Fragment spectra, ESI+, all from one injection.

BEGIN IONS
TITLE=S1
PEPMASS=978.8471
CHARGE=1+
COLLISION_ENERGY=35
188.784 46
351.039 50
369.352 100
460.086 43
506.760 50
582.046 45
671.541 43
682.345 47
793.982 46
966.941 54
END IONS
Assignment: Best ion formula, uncertain: C63H112NO6+. Much of the strong signal is not assigned to this ion. Elutes at 12.2 min.

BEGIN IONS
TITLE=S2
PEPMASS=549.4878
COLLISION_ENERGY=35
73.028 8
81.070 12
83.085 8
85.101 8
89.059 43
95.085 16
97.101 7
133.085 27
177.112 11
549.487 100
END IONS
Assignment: Best ion formula, uncertain: C35H65O4+. This spectrum alone may not be enough to confirm it. (p = 0.69) The spectrum may be mixed. Elutes at 12.4 min.
Peak formulas, by exact mass: m/z 549.487 C35H65O4+ precursor | m/z 97.101 C7H13+ | m/z 95.085 C7H11+ | m/z 85.101 C6H13+ | m/z 83.085 C6H11+ | m/z 81.070 C6H9+ | m/z 73.028 C3H5O2+

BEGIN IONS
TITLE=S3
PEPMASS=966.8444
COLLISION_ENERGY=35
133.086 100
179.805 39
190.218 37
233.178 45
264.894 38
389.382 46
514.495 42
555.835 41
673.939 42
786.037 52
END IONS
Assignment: Best ion formula, uncertain: C62H112NO6+. A better scan would help confirm this. Much of the strong signal is not assigned to this ion. Elutes at 12.3 min.

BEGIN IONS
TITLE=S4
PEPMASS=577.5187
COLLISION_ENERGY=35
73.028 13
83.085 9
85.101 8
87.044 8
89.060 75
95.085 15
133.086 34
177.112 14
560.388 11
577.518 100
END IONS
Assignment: Composition C37H69O4+; not identified further. Class: Glycerolipids. A better scan would help confirm this. (p = 0.97) The spectrum may be mixed. Elutes at 12.4 min.
Peak formulas, by exact mass: m/z 577.518 C37H69O4+ precursor | m/z 95.085 C7H11+ | m/z 87.044 C4H7O2+ | m/z 85.101 C6H13+ | m/z 83.085 C6H11+ | m/z 73.028 C3H5O2+

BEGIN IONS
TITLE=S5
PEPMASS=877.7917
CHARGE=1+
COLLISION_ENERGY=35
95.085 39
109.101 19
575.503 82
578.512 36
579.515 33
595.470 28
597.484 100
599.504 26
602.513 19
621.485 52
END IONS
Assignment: Best ion formula, uncertain: C54H105N2O6+. Another ion of the same compound would help confirm this. (p = 0.80) The spectrum may be mixed. Elutes at 12.0 min.
Peak formulas, by exact mass: m/z 597.484 C34H65N2O6+ | m/z 578.512 C36H68NO4+ | m/z 575.503 C37H67O4+ | m/z 109.101 C8H13+ | m/z 95.085 C7H11+

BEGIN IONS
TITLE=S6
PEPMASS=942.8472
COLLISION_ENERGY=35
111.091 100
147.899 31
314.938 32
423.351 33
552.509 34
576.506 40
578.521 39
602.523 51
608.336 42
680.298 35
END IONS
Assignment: By mass alone: 111.091 C6H11N2+. No formula scored well. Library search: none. Elutes at 12.4 min.

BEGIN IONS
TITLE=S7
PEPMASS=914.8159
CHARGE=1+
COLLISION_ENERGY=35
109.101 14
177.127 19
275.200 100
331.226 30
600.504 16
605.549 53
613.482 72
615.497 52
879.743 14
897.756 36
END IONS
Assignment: Best ion formula, uncertain: C58H108NO6+. (p = 0.67). Elutes at 12.2 min.
Peak formulas, by exact mass: m/z 615.497 C39H67O5+ | m/z 605.549 C39H73O4+ | m/z 331.226 C21H31O3+ | m/z 275.200 C18H27O2+ | m/z 177.127 C12H17O+ | m/z 109.101 C8H13+

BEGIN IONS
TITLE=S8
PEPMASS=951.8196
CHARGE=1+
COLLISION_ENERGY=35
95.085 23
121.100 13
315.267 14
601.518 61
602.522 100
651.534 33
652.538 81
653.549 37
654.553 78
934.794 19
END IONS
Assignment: Composition C61H108NO6+; not identified further. The selected precursor is its M+1 isotope peak. Elutes at 12.2 min.

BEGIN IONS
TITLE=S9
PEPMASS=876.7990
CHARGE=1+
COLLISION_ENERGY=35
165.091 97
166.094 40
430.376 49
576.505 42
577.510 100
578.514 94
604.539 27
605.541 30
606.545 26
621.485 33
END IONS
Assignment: Best ion formula, uncertain: C55H106NO6+. Elutes at 12.3 min.

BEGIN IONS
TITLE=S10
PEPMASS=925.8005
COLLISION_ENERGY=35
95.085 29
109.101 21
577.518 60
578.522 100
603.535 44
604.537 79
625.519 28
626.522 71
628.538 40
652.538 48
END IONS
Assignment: Composition C59H106NO6+; not identified further. The selected precursor is its M+1 isotope peak. Elutes at 12.4 min.

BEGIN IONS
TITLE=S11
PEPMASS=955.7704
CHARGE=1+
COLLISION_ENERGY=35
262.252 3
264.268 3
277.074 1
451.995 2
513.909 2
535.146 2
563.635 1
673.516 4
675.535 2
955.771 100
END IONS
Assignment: Best ion formula, uncertain: C61H104NaO6+. A better scan would help confirm this. The spectrum may be mixed. Elutes at 12.3 min.

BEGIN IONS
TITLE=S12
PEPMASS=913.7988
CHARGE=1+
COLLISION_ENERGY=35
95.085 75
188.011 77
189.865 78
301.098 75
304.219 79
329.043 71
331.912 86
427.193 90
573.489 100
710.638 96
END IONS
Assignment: Best ion formula, uncertain: C57H105N2O6+. Another ion of the same compound would help confirm this. Elutes at 12.0 min.

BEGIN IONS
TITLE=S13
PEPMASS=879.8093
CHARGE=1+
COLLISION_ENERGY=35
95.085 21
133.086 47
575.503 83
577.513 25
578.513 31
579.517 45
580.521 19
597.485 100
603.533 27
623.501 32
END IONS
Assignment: Best ion formula, uncertain: C54H107N2O6+. Another ion of the same compound would help confirm this. The spectrum may be mixed. Elutes at 12.4 min.

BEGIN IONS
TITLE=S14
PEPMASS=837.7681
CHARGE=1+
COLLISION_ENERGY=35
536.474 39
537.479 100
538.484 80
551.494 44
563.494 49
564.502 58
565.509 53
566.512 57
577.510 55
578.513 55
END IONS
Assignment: Composition C51H101N2O6+; not identified further. Another ion of the same compound would help confirm this. Elutes at 12.1 min.

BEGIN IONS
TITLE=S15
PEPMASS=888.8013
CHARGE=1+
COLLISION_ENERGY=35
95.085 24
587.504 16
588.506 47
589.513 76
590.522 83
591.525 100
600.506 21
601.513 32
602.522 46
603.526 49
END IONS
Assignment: Composition C56H106NO6+; not identified further. Elutes at 12.2 min.

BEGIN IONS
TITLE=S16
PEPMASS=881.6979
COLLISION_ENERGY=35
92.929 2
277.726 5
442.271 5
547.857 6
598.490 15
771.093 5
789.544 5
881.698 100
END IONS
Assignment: Composition C54H98KO6+; not identified further. Another ion of the same compound would help confirm this. Elutes at 12.3 min.

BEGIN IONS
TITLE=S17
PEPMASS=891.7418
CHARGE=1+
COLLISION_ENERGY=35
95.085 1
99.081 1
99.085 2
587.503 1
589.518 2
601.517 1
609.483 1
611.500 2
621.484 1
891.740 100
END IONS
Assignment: Best ion formula, uncertain: C56H100NaO6+. Elutes at 12.3 min.
Peak formulas, by exact mass: m/z 891.740 C56H100NaO6+ precursor | m/z 621.484 C39H66NaO4+ | m/z 609.483 C38H66NaO4+ | m/z 589.518 C38H69O4+ | m/z 587.503 C38H67O4+ | m/z 99.081 C6H11O+ | m/z 95.085 C7H11+

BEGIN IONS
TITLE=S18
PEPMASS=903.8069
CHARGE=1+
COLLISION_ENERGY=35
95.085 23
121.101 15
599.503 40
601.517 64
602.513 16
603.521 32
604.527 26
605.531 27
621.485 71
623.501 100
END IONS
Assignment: By mass alone: 121.101 C9H13+, 95.085 C7H11+. No formula scored well. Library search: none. The spectrum may be mixed. Elutes at 12.1 min.

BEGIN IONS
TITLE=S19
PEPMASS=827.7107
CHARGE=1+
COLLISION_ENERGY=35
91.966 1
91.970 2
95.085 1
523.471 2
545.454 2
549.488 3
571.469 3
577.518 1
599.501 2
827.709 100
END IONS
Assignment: Ion C51H96NaO6+, likely [M+Na]+ of C51H96O6; structure open. (p = 0.86). Elutes at 12.4 min.
Peak formulas, by exact mass: m/z 827.709 C51H96NaO6+ precursor | m/z 599.501 C37H68NaO4+ | m/z 577.518 C37H69O4+ | m/z 571.469 C35H64NaO4+ | m/z 549.488 C35H65O4+ | m/z 523.471 C33H63O4+ | m/z 95.085 C7H11+

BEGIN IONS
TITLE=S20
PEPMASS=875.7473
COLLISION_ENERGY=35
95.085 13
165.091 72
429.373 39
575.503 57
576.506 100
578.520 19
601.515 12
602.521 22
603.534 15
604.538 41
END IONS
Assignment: By mass alone: 165.091 C10H13O2+, 95.085 C7H11+. No formula scored well. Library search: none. The spectrum may be mixed. Elutes at 12.3 min.

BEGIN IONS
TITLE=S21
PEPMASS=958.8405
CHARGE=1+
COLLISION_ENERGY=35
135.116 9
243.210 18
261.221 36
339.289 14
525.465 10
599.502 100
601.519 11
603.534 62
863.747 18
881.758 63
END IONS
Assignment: By mass alone: 135.116 C10H15+. No formula scored well. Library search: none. Elutes at 12.1 min.

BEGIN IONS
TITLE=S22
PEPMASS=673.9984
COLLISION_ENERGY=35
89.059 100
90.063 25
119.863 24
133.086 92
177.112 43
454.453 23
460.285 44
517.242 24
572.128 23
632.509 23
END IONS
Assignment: By mass alone: 133.086 C6H13O3+, 89.059 C4H9O2+. Often a marker: 133.086 (polyethylene glycol unit), 89.059 (polyethylene glycol unit); isomers are possible. No formula scored well. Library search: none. Elutes at 12.2 min.

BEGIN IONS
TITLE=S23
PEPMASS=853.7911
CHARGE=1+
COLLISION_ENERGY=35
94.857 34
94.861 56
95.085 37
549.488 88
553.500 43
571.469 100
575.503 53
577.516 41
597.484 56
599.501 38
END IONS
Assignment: By mass alone: 95.085 C7H11+. No formula scored well. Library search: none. The spectrum may be mixed. Elutes at 12.4 min.

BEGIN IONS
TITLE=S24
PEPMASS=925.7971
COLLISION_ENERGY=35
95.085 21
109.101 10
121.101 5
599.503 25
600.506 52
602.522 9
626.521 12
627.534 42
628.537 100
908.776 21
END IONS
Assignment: Best ion formula, uncertain: C58H105N2O6+. Another ion of the same compound would help confirm this. (p = 0.54). Elutes at 12.0 min.
Peak formulas, by exact mass: m/z 627.534 C41H71O4+ | m/z 599.503 C39H67O4+ | m/z 121.101 C9H13+ | m/z 109.101 C8H13+ | m/z 95.085 C7H11+

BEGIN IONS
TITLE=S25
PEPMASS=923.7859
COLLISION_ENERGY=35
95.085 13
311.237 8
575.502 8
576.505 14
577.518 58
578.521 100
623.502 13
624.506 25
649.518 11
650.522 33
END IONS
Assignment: Composition C59H104NO6+; not identified further. The selected precursor is its M+1 isotope peak. Elutes at 12.1 min.

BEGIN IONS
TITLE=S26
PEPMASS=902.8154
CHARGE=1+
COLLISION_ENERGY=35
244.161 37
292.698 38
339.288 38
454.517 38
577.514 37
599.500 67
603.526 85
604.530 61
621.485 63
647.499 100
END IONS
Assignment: Best ion formula, uncertain: C57H108NO6+. Much of the strong signal is not assigned to this ion. Elutes at 12.4 min.

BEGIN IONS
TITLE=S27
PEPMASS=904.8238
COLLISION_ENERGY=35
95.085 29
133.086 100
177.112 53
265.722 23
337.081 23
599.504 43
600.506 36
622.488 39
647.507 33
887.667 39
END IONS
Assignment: Composition C57H108NO6+; not identified further. The selected precursor is its M+2 isotope peak. The spectrum may be mixed. Elutes at 12.3 min.

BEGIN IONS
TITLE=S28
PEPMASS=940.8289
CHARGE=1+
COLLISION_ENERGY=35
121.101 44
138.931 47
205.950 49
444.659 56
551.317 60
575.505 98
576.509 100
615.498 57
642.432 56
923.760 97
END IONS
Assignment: Composition C60H110NO6+; not identified further. A better scan would help confirm this. Elutes at 12.1 min.

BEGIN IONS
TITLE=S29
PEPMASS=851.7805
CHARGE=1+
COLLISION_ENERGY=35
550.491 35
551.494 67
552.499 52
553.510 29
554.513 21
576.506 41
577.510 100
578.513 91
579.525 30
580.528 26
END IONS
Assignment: Composition C52H103N2O6+; not identified further. Another ion of the same compound would help confirm this. Elutes at 12.5 min.

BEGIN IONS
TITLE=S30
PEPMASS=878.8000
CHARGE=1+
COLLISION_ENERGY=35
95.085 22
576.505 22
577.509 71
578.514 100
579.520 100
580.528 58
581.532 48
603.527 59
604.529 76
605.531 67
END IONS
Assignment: By mass alone: 95.085 C7H11+. No formula scored well. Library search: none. Elutes at 12.5 min.

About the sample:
Species: Homo sapiens
Acquired on: Obitrap ID-X Tribrid
Time: 2-10 days (fresh, pre-placement)
Decomposition stage: Fresh
Material: tibial bone
Method: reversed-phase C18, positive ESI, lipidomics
Clinical group: deceased body donor
Project: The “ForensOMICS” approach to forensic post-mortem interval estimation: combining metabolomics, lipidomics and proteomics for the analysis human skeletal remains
